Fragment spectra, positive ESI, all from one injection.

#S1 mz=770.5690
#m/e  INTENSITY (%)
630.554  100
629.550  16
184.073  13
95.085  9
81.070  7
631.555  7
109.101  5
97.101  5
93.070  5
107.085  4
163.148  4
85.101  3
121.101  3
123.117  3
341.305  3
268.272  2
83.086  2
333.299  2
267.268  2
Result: Ion formula C43H81NO8P+; adduct and structure open. RT = 15.0 min Energy setting: 30.

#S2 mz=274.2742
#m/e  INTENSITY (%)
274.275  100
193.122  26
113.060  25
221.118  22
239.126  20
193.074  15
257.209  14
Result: Best ion formula, uncertain: C16H36NO2+. A better scan would help confirm this. The spectrum may be mixed. RT = 14.6 min Energy setting: 30.

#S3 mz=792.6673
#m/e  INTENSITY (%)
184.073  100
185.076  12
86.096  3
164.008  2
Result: Best ion formula, uncertain: C44H92N2O7P+. The selected precursor is its M+1 isotope peak. Confidence 0.71. RT = 15.1 min Energy setting: 30.

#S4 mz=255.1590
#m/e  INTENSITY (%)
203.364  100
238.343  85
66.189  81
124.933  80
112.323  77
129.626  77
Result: Best ion formula, uncertain: C14H23O4+. A better scan would help confirm this. Some main peaks are unassigned, so the spectrum may be mixed. The spectrum may be mixed. RT = 14.7 min Energy setting: 30.

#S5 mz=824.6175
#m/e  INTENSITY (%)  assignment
184.073  100  C5H15NO4P+
146.981  11
641.540  6
824.607  4  C47H87NO8P+ precursor
765.539  4
125.000  2
640.532  2
Result: C47H87NO8P+; most likely C47H86NO8P as [M+H]+. No structure assigned. Class: Glycerophospholipids. A better scan would help confirm this. Confidence 0.92. RT = 14.7 min Energy setting: 30.

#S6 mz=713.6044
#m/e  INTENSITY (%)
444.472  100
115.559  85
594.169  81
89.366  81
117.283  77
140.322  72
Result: Best ion formula, uncertain: C41H81N2O7+. Another ion of the same compound would help confirm this. Some main peaks are unassigned, so the spectrum may be mixed. RT = 15.1 min Energy setting: 30.

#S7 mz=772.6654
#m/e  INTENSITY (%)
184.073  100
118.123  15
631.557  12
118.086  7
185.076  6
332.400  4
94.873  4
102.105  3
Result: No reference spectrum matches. No formula scored well. Fragments with one fitting formula: 118.123 C6H16NO+, 118.086 C5H12NO2+. RT = 14.9 min Energy setting: 30.

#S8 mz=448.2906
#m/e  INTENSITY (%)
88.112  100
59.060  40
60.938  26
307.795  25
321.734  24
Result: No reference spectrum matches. No formula scored well. Fragments with one fitting formula: 88.112 C5H14N+, 59.060 C2H7N2+. RT = 14.6 min Energy setting: 30.

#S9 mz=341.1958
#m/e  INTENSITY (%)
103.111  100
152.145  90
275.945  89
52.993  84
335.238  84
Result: Best ion formula, uncertain: C18H29O6+. Another ion of the same compound would help confirm this. Some main peaks are unassigned, so the spectrum may be mixed. The spectrum may be mixed. RT = 15.1 min Energy setting: 30.

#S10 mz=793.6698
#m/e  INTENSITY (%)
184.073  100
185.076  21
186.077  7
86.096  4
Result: Best ion formula, uncertain: C44H92N2O7P+. The selected precursor is its M+2 isotope peak. Confidence 0.71. RT = 15.1 min Energy setting: 30.

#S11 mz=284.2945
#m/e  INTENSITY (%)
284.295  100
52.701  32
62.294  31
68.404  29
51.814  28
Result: Best ion formula, uncertain: C18H38NO+. A better scan would help confirm this. Some main peaks are unassigned, so the spectrum may be mixed. RT = 14.7 min Energy setting: 30.

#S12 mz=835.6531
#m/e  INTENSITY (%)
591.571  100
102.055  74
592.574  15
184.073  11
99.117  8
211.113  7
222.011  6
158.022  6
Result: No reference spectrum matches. No formula scored well. Fragments with one fitting formula: 102.055 C4H8NO2+, 99.117 C7H15+. RT = 14.9 min Energy setting: 30.

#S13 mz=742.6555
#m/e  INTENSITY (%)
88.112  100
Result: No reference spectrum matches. Formula candidates: C44H88NO7+ (score 0.85, explains 82%). Fragments with one fitting formula: 88.112 C5H14N+. RT = 14.9 min Energy setting: 30.

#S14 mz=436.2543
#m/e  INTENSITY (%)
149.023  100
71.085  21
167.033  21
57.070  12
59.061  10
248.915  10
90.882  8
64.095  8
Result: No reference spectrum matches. No formula scored well. Fragments with one fitting formula: 71.085 C5H11+, 59.061 C2H7N2+, 57.070 C4H9+. The spectrum may be mixed. RT = 14.6 min Energy setting: 30.

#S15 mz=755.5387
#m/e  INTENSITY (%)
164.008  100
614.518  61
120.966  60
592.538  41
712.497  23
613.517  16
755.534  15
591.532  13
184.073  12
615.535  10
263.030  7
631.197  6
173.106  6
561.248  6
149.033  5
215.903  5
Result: Best ion formula, uncertain: C40H78NNaO8P+. Class: Glycerophospholipids. The selected precursor is its M+1 isotope peak. Confidence 0.71. RT = 14.6 min Energy setting: 30.

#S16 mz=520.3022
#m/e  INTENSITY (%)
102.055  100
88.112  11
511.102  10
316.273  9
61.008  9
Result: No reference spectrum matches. No formula scored well. Fragments with one fitting formula: 102.055 C4H8NO2+, 88.112 C5H14N+. RT = 14.6 min Energy setting: 30.

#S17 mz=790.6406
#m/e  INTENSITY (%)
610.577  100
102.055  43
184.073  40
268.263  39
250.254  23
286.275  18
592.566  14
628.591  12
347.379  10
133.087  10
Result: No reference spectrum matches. No formula scored well. Neutral losses: C6H12O6 to 610.577. Fragments with one fitting formula: 102.055 C4H8NO2+. RT = 14.6 min Energy setting: 30.

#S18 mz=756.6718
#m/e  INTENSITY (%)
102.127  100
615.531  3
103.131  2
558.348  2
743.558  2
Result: Best ion formula, uncertain: C45H90NO7+. A better scan would help confirm this. Confidence 0.72. RT = 14.9 min Energy setting: 30.

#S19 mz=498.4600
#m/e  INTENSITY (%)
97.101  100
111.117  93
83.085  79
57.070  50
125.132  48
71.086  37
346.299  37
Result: Best ion formula, uncertain: C31H61O4+. The selected precursor is its M+1 isotope peak. Confidence 0.81. RT = 14.8 min Energy setting: 30.

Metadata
Organism or sample type: Caenorhabditis elegans
Instrument: Thermo Orbitrap ID-X Tribrid
Study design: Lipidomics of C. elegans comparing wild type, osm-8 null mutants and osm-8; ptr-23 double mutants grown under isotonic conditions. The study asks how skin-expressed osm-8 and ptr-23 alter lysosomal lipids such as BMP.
Sample: time: day 1 adult; method: positive mode lipidomics, C18; genotype: wild type; medium: NGM plates with OP50, 51 mM NaCl; material: whole worms (day 1 adults)
Dataset: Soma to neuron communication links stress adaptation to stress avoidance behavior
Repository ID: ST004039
